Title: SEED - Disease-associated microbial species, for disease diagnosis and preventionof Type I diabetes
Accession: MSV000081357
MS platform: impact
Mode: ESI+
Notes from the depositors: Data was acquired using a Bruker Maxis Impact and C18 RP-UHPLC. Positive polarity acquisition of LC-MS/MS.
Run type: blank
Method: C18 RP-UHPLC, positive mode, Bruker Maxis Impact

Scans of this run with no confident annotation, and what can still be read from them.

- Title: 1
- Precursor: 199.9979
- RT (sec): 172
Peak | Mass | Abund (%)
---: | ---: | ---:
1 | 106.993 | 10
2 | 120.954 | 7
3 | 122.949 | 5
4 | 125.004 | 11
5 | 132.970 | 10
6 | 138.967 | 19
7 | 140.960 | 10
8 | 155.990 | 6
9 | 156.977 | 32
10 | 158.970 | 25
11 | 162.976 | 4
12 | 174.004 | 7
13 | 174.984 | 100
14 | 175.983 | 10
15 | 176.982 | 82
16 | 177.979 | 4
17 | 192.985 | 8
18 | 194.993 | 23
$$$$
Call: Likely inorganic or metal-containing ion. Confidence 0.80.

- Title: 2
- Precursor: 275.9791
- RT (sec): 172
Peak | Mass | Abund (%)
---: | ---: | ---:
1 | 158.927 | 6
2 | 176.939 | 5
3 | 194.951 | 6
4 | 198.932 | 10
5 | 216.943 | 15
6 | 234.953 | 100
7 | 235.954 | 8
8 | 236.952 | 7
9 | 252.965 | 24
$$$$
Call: Likely inorganic or metal-containing ion. Confidence 0.80.

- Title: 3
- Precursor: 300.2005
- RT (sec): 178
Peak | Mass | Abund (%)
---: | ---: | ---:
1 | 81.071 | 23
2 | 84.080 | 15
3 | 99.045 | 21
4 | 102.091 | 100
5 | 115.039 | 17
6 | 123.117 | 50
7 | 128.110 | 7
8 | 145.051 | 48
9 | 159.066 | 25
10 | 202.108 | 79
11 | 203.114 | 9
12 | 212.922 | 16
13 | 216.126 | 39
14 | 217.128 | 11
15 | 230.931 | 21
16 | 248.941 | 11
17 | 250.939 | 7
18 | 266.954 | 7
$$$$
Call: Reads as magnesium adduct ion (MgC12H31NO4Na+). Confidence 0.56.

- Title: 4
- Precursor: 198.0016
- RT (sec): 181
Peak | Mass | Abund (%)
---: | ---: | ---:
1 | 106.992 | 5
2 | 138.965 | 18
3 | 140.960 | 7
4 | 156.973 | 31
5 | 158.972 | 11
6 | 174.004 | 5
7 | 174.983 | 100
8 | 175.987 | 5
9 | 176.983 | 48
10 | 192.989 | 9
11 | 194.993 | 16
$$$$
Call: Likely inorganic or metal-containing ion. Confidence 0.80.

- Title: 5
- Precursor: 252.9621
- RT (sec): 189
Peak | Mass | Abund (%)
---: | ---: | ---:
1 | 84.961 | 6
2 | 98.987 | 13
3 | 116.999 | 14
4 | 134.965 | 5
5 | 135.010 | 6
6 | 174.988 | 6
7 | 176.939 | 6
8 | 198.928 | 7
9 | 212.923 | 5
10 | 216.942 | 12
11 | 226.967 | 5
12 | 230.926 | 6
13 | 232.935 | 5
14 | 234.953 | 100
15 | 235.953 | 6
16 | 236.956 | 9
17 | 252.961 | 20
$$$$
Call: Likely inorganic or metal-containing ion. Confidence 0.80.

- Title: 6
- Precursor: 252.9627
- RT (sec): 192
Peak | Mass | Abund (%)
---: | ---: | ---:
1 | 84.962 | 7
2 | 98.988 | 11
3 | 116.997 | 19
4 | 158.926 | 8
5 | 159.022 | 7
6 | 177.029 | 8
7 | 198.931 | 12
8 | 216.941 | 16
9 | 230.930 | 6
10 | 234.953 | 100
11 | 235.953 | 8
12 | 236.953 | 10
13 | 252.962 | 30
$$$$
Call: Likely inorganic or metal-containing ion. Confidence 0.80.

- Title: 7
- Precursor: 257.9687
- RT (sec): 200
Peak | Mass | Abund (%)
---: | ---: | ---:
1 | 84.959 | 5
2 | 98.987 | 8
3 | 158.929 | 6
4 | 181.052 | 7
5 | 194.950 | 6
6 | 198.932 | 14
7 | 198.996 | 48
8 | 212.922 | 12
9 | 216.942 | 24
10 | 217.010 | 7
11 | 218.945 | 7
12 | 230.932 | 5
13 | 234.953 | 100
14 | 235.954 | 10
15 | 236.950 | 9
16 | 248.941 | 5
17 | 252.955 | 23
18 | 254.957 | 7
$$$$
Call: Likely inorganic or metal-containing ion. Confidence 0.80.

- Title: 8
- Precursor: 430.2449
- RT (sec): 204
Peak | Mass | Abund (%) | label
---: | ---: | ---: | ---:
1 | 84.083 | 5 | C5H10N+ tetrahydropyridinium (piperidine type)
2 | 99.043 | 5 | C5H7O2+
3 | 102.092 | 8 | C5H12NO+
4 | 115.039 | 18 | C5H7O3+ (*C(=O)CCC(=O)OC)
5 | 123.118 | 22 | C9H15+
6 | 159.066 | 35 | C7H11O4+ (*CCOC(=O)CCC(=O)OC)
7 | 176.090 | 5 | C7H14NO4+
8 | 216.125 | 100 | C10H18NO4+
9 | 217.128 | 10 | 
10 | 242.140 | 5 | C12H20NO4+
11 | 370.885 | 7 | 
12 | 430.247 | 13 | C21H36NO8+ (precursor)
$$$$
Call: Likely COC(=O)CCC(=O)OCCN1C(C)(C)CC(OC(=O)CCC(=O)OC)CC1(C)C (C21H35NO8, [M+H]+). Confidence 0.78.
Ranked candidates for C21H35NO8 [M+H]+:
78% COC(=O)CCC(=O)OCCN1C(C)(C)CC(OC(=O)CCC(=O)OC)CC1(C)C
22% none of these

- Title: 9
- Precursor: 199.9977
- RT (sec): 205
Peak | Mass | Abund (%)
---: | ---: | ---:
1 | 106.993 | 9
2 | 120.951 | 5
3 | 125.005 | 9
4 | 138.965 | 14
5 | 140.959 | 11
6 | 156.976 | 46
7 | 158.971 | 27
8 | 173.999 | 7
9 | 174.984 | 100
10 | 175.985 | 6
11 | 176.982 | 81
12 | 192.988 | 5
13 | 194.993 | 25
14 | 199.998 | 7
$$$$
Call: Likely inorganic or metal-containing ion. Confidence 0.80.

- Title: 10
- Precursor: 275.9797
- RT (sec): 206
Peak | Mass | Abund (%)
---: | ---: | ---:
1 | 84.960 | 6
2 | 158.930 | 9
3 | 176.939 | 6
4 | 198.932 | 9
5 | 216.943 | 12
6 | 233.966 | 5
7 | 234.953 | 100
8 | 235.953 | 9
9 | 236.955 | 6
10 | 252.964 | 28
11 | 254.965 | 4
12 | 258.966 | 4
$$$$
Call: Likely inorganic or metal-containing ion. Confidence 0.80.

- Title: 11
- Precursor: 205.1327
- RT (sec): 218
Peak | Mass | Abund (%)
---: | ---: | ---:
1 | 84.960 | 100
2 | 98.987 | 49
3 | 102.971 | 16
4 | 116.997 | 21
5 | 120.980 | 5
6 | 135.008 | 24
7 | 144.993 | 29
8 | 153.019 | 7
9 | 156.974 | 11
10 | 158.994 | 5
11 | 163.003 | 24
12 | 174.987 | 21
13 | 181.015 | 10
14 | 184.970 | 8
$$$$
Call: Likely inorganic or metal-containing ion. A better scan would help confirm this. Confidence 0.75.

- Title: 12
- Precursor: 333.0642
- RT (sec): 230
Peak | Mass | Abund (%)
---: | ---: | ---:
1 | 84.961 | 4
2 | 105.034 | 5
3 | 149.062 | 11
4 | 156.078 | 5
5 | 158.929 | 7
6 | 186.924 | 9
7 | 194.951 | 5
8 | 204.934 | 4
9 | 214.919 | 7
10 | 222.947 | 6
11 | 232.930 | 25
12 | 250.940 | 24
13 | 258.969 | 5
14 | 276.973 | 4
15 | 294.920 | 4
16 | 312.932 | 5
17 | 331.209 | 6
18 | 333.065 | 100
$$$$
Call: Ion formula C12H14N4NaO4S+; adduct and structure open. Another ion of the same compound would help confirm this.

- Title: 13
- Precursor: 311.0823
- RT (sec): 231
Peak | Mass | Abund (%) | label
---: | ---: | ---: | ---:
1 | 92.050 | 24 | C6H6N+ (*c1ccc(N)cc1)
2 | 108.045 | 41 | C6H6NO+
3 | 141.054 | 4 | C7H9O3+
4 | 154.062 | 12 | C6H8N3O2+ (*Nc1cc(OC)nc(OC)n1)
5 | 155.070 | 9 | C8H11O3+
6 | 156.012 | 41 | C6H6NO2S+ (*S(=O)(=O)c1ccc(N)cc1)
7 | 156.078 | 100 | C6H10N3O2+ (*Nc1cc(OC)nc(OC)n1)
8 | 157.081 | 7 | 
9 | 173.060 | 8 | 
10 | 218.024 | 9 | C6H8N3O4S+ (*S(=O)(=O)Nc1cc(OC)nc(OC)n1)
11 | 230.081 | 5 | 
12 | 245.105 | 12 | C12H13N4O2+ (loss of H2O2S)
13 | 311.082 | 17 | C12H15N4O4S+ (precursor)
$$$$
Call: Likely Sulfadimethoxine, COc1cc(NS(=O)(=O)c2ccc(N)cc2)nc(OC)n1 (C12H14N4O4S, [M+H]+). Likely class: Benzene and substituted derivatives. Confidence 0.79.
Ranked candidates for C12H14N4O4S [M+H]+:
79% Sulfadimethoxine, COc1cc(NS(=O)(=O)c2ccc(N)cc2)nc(OC)n1
9% sulphamoprine, COc1cc(OC)nc(NS(=O)(=O)c2ccc(N)cc2)n1
5% Sulfadoxine, COc1ncnc(NS(=O)(=O)c2ccc(N)cc2)c1OC
7% none of these

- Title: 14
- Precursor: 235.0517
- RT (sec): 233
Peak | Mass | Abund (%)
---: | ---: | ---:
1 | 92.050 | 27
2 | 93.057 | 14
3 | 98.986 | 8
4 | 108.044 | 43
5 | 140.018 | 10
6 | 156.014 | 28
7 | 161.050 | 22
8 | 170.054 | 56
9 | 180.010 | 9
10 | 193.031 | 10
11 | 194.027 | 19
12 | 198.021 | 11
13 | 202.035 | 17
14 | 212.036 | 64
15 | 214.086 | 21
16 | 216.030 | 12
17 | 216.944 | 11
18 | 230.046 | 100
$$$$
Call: Losses from the precursor: C2H2O3 to 161.050.

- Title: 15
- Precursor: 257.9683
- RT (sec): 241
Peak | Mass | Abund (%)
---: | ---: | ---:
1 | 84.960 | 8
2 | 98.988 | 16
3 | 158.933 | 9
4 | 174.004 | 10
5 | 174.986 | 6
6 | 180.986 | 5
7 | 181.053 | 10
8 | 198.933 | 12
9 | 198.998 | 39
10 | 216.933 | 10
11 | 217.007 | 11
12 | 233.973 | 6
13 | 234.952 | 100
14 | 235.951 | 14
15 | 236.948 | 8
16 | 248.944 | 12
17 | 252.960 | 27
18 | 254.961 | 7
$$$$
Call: Likely inorganic or metal-containing ion. Confidence 0.80.

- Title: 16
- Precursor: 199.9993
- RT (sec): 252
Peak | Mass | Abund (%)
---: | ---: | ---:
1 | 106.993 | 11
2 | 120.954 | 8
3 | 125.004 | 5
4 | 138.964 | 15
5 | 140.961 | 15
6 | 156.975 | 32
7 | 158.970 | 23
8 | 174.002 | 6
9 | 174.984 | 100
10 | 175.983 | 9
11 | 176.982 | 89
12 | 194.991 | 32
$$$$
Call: Likely inorganic or metal-containing ion. Confidence 0.80.

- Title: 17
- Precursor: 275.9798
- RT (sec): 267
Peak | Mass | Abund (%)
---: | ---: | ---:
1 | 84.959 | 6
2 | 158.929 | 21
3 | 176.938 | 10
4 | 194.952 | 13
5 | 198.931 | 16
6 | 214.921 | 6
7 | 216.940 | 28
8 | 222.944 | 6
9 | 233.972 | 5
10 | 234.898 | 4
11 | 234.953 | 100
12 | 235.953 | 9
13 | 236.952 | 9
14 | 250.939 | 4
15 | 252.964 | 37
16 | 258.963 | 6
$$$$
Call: Likely inorganic or metal-containing ion. Confidence 0.80.

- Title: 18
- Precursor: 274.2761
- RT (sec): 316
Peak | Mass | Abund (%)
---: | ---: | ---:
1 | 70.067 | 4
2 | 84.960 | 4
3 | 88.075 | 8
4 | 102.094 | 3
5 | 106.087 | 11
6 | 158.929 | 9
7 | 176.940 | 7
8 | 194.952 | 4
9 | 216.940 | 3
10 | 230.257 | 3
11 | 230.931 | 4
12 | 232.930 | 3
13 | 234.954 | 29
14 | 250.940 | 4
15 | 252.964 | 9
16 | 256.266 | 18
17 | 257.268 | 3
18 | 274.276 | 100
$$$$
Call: Ion formula C16H36NO2+; adduct and structure open. A better scan would help confirm this.

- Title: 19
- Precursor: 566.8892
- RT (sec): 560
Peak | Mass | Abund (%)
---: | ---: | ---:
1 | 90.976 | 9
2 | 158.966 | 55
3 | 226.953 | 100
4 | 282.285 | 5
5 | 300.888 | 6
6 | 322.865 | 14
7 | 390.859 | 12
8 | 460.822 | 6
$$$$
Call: Likely inorganic or metal-containing ion. Confidence 0.80.

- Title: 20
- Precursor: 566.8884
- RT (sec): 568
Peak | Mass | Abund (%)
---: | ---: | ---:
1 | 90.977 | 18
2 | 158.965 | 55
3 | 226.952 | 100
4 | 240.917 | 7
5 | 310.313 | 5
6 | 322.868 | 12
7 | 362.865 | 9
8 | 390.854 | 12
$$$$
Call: Likely inorganic or metal-containing ion. Confidence 0.80.

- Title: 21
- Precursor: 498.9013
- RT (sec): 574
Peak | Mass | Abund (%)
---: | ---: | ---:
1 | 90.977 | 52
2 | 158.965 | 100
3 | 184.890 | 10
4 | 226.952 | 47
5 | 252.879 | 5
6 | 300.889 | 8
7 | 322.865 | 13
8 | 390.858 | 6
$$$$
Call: Reads as salt cluster ion (C7H3O10F6Na6+). Confidence 0.96.

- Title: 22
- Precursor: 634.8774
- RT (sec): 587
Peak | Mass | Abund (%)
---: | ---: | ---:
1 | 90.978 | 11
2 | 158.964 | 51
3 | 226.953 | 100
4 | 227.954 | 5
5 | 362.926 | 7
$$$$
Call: Likely inorganic or metal-containing ion. Confidence 0.80.

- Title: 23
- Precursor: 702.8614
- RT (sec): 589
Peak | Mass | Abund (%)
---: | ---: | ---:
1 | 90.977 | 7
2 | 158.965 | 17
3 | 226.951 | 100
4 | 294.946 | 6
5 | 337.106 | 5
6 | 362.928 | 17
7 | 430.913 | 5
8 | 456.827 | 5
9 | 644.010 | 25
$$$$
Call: Reads as salt cluster ion (C7H14O21P2Na9+). A better scan would help confirm this. Confidence 0.76.

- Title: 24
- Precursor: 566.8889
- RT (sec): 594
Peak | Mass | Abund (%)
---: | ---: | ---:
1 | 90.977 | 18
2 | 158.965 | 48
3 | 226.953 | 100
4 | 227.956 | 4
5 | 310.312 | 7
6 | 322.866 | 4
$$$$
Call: Likely inorganic or metal-containing ion. Confidence 0.80.

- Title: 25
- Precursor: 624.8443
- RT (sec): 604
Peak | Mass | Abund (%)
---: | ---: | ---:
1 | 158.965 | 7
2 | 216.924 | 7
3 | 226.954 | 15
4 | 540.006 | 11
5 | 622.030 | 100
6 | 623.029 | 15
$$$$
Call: Likely inorganic or metal-containing ion. A better scan would help confirm this. Confidence 0.64.
